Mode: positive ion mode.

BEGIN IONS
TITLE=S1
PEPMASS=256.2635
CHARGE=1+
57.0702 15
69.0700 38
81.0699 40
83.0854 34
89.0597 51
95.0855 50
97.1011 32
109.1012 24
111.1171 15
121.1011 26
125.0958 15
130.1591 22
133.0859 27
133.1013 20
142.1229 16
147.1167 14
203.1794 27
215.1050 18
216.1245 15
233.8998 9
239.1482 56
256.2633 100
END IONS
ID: Best ion formula, uncertain: C16H34NO+. The call may need more than this one scan. Eluted at 594 s.
Assigned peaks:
256.2633 = C16H34NO+ (precursor)
142.1229 = C8H16NO+
130.1591 = C8H20N+
125.0958 = C8H13O+
121.1011 = C9H13+
111.1171 = C8H15+
109.1012 = C8H13+
97.1011 = C7H13+
95.0855 = C7H11+
83.0854 = C6H11+
81.0699 = C6H9+
69.0700 = C5H9+
57.0702 = C4H9+
Structure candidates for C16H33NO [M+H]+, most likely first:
Palmitamide, CCCCCCCCCCCCCCCC(N)=O: 0.23
something else: 0.77

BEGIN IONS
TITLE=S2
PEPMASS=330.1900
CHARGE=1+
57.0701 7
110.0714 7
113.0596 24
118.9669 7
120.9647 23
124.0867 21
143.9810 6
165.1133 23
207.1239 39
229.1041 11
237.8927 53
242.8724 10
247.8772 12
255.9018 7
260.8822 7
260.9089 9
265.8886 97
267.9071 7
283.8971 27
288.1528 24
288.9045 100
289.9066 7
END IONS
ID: Fragments with one fitting formula: 165.1133 C8H13N4+, 124.0867 C6H10N3+, 113.0596 C6H9O2+, 110.0714 C5H8N3+, 57.0701 C4H9+. No formula scored well. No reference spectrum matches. Eluted at 644 s.

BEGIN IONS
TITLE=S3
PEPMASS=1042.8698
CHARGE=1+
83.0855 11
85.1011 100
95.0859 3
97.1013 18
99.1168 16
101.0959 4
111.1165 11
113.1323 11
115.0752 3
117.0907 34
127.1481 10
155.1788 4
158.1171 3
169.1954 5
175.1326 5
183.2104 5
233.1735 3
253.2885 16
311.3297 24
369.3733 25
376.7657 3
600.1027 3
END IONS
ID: Likely formula C57H116O14 ([M+NH4]+, ion C57H120NO14+). Eluted at 583 s.
Assigned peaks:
369.3733 = C24H49O2+
311.3297 = C21H43O+
253.2885 = C18H37+
183.2104 = C13H27+
175.1326 = C9H19O3+
169.1954 = C12H25+
155.1788 = C11H23+
127.1481 = C9H19+
117.0907 = C6H13O2+
113.1323 = C8H17+
111.1165 = C8H15+
99.1168 = C7H15+
97.1013 = C7H13+
85.1011 = C6H13+
83.0855 = C6H11+
Structure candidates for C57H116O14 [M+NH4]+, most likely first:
CCCCCCCCCCCCCCCCCCOCC(C)OCC(C)OCC(C)OCC(C)OCC(C)OCC(C)OCC(C)OCC(C)OCC(C)OCC(C)OCC(C)OCC(C)OCC(C)O (in silico): 0.18
something else: 0.82

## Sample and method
Source given for the study: built environment
Mass spectrometer: Q Exactive
Preparation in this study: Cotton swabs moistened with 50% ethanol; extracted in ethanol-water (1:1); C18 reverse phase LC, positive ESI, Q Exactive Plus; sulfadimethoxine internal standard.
Method: C18 positive ESI Q Exactive Plus
Material: plastic surface swab
Extract: 50% ethanol
Surface location: 1st floor directory by grand staircase
Setting: research building
Data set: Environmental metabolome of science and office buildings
